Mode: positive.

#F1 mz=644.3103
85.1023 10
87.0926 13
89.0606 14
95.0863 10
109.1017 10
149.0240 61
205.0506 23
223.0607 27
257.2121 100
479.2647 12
By mass alone: 109.1017 C8H13+, 95.0863 C7H11+, 89.0606 C4H9O2+, 87.0926 C4H11N2+, 85.1023 C6H13+. Ranked ion formulas (unconfirmed): C34H46NO11+ (score 0.33, explains 95%). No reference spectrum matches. Eluted at 472 s.

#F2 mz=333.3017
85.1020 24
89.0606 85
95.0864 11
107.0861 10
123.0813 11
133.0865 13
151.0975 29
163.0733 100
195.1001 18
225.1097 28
Best ion formula, uncertain: C19H41O4+. Class: Organooxygen compounds. Estimated probability 0.79. Eluted at 473 s.
Annotated peaks: 85.1020 C6H13+; 95.0864 C7H11+; 107.0861 C8H11+; 123.0813 C8H11O+; 151.0975 C6H15O4+ (C13H26 lost)

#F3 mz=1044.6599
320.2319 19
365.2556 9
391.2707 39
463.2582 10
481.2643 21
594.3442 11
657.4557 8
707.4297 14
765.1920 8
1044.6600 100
[M+Na]+ of C52H91N7O13; a weak lead is CC(C)CCCCCCCCCC1CC(=O)NC(CC(=O)O)C(=O)NC(CC(C)C)C(=O)NC(CC(C)C)C(=O)NC(C(C)C)C(=O)NC(C(C)C)C(=O)NC(CCC(=O)O)C(=O)NC(CC(C)C)C(=O)O1 or something close to it. Estimated probability 0.53. Eluted at 474 s.
Annotated peaks: 707.4297 C39H60N2NaO8+; 1044.6600 C52H91N7NaO13+ precursor
Chance of each structure for C52H91N7O13 [M+Na]+: CCC(C)CCCCCCCC1CC(=O)NC(CCC(=O)O)C(=O)NC(CC(C)C)C(=O)NC(CC(C)C)C(=O)NC(C(C)C)C(=O)NC(CC(=O)O)C(=O)NC(CC(C)C)C(=O)NC(CC(C)C)C(=O)O1, p=7%; CCC(C)C1NC(=O)C(CC(C)C)NC(=O)C(CC(=O)O)NC(=O)C(C(C)C)NC(=O)C(CC(C)C)NC(=O)C(CC(C)C)NC(=O)C(CCC(=O)O)NC(=O)CC(CCCCCCCCC(C)C)OC1=O, p=5%; Surfactin B, CC(C)CCCCCCCCC1CC(=O)NC(CCC(=O)O)C(=O)NC(CC(C)C)C(=O)NC(CC(C)C)C(=O)NC(C(C)C)C(=O)NC(CC(=O)O)C(=O)NC(CC(C)C)C(=O)NC(CC(C)C)C(=O)O1, p=4%; CC(C)CCCCCCCCCC1CC(=O)NC(CC(=O)O)C(=O)NC(CC(C)C)C(=O)NC(CC(C)C)C(=O)NC(C(C)C)C(=O)NC(C(C)C)C(=O)NC(CCC(=O)O)C(=O)NC(CC(C)C)C(=O)O1, p=3%; not listed, p=81%

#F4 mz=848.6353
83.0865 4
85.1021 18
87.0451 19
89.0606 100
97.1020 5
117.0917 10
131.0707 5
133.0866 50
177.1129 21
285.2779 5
C42H90NO15+; most likely C42H86O15 as [M+NH4]+. No structure assigned. Estimated probability 0.79. Eluted at 475 s.
Annotated peaks: 83.0865 C6H11+; 85.1021 C6H13+; 87.0451 C4H7O2+; 89.0606 C4H9O2+; 97.1020 C7H13+; 117.0917 C6H13O2+; 131.0707 C6H11O3+; 133.0866 C6H13O3+; 177.1129 C8H17O4+
Chance of each structure for C42H86O15 [M+NH4]+: CCCCCCCCCCCCCCOCCOCCOCCOCCOCCOCCOCCOCCOCCOCCOCCOCCOCCOCCO, p=47%; not listed, p=53%

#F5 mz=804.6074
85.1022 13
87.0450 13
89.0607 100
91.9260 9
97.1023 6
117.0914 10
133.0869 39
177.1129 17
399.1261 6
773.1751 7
C40H86NO14+; most likely C40H82O14 as [M+NH4]+. No structure assigned. Estimated probability 0.89. Eluted at 476 s.
Annotated peaks: 85.1022 C6H13+; 87.0450 C4H7O2+; 89.0607 C4H9O2+; 97.1023 C7H13+; 117.0914 C6H13O2+; 133.0869 C6H13O3+; 177.1129 C8H17O4+
Chance of each structure for C40H82O14 [M+NH4]+: CCCCCCCCCCCCCCOCCOCCOCCOCCOCCOCCOCCOCCOCCOCCOCCOCCOCCO, p=49%; not listed, p=51%

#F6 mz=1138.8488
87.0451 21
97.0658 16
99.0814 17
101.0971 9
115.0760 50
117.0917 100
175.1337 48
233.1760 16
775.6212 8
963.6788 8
[M+NH4]+ of C57H116O20; best candidate, uncertain: CC(O)COC(C)COC(C)COC(C)COC(C)COC(C)COC(C)COC(C)COC(C)COC(C)COC(C)COC(C)COC(C)COC(C)COC(C)COC(C)COC(C)COC(C)COC(C)CO. Estimated probability 0.59. Eluted at 477 s.
Annotated peaks: 87.0451 C4H7O2+; 97.0658 C6H9O+; 99.0814 C6H11O+; 101.0971 C6H13O+; 115.0760 C6H11O2+; 117.0917 C6H13O2+; 175.1337 C9H19O3+; 233.1760 C12H25O4+
Chance of each structure for C57H116O20 [M+NH4]+: CC(O)COC(C)COC(C)COC(C)COC(C)COC(C)COC(C)COC(C)COC(C)COC(C)COC(C)COC(C)COC(C)COC(C)COC(C)COC(C)COC(C)COC(C)COC(C)CO, p=59%; not listed, p=41%

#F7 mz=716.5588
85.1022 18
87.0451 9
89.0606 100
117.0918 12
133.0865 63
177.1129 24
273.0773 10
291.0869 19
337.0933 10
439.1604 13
By mass alone: 133.0865 C6H13O3+, 117.0918 C6H13O2+, 89.0606 C4H9O2+, 87.0451 C4H7O2+, 85.1022 C6H13+. Possible markers: 133.0865 (polyethylene glycol unit), 89.0606 (polyethylene glycol unit). No formula scored well. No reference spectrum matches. Eluted at 478 s.

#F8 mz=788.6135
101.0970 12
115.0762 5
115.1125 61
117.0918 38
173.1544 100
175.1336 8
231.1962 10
C40H86NO13+; most likely C40H82O13 as [M+NH4]+. No structure assigned. Estimated probability 0.88. Eluted at 478 s.
Annotated peaks: 101.0970 C6H13O+; 115.0762 C6H11O2+; 115.1125 C7H15O+; 117.0918 C6H13O2+; 173.1544 C10H21O2+; 175.1336 C9H19O3+; 231.1962 C13H27O3+
Chance of each structure for C40H82O13 [M+NH4]+: CCCCOCC(C)OCC(C)OCC(C)OCC(C)OCC(C)OCC(C)OCC(C)OCC(C)OCC(C)OCC(C)OCC(C)OCC(C)O, p=49%; CCCCOC(C)COC(C)COC(C)COC(C)COC(C)COC(C)COC(C)COC(C)COC(C)COC(C)COC(C)COC(C)CO, p=15%; not listed, p=36%

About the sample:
Listed for the study as a whole: Epicoccum, Bacillus
Acquired on: Q Exactive
Preparation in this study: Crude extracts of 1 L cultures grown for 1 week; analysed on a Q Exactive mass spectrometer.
Study design: Crude extracts of fungal and bacterial strains isolated from citrus trees under high citrus greening (HLB) pressure were profiled by LC-MS. All strains inhibited Liberibacter crescens in vitro. The design has no replicated comparison groups.
Time: 1 week
Material: crude extract of culture
Title: Florida Citrus Strains crude extracts - 02212020
Keywords: citrus
